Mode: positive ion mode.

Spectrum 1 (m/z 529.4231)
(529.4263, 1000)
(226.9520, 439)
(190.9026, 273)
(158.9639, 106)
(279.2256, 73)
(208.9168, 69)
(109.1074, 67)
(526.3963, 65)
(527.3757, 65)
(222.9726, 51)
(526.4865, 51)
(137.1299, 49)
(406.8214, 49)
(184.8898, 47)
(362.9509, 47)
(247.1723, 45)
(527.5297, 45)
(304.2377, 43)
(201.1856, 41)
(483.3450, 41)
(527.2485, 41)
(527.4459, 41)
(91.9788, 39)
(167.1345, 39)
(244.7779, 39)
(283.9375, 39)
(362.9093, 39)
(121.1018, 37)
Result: By mass alone: 121.1018 C9H13+. Observed at 553 s.

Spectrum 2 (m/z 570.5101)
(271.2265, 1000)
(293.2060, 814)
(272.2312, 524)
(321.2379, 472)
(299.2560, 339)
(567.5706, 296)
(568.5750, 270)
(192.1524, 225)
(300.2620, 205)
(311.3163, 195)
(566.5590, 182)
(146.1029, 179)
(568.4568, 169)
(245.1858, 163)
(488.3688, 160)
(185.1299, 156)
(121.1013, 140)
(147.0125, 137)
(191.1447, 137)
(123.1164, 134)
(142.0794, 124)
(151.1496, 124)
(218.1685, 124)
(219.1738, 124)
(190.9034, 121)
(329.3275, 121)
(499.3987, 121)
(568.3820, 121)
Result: Ion C34H68NO5+, likely [M+NH4]+ of C34H64O5; structure open. Much of the strong signal is not assigned to this ion. Observed at 538 s.

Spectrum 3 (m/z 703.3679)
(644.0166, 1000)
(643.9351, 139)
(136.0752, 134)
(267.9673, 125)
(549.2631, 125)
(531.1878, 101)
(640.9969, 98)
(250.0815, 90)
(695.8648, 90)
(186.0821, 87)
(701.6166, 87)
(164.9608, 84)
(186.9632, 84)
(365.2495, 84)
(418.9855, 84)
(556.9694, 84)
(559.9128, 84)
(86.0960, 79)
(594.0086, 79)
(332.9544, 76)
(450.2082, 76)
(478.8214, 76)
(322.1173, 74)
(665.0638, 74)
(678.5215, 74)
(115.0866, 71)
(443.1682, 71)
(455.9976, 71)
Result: By mass alone: 115.0866 C5H11N2O+, 86.0960 C5H12N+. Observed at 193 s.

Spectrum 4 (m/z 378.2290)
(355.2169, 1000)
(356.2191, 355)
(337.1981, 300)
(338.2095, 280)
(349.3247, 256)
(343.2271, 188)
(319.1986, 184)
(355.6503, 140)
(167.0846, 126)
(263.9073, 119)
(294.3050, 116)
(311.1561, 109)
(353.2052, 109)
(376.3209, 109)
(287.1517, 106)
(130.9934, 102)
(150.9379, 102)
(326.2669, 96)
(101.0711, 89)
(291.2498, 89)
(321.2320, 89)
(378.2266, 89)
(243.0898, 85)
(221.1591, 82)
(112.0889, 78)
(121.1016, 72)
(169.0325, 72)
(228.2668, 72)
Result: By mass alone: 121.1016 C9H13+, 101.0711 C4H9N2O+. Observed at 362 s.

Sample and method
Organism: Homo sapiens
Mass spectrometer: impact
Sample metadata: method: C18 reverse phase, ESI positive, Maxis Impact HD; material: feces; extract: ethanol-water (9:1); time: day 12; clinical group: healthy
Study: Malawi Legume Study
Tags: Stool, metabolomics
MassIVE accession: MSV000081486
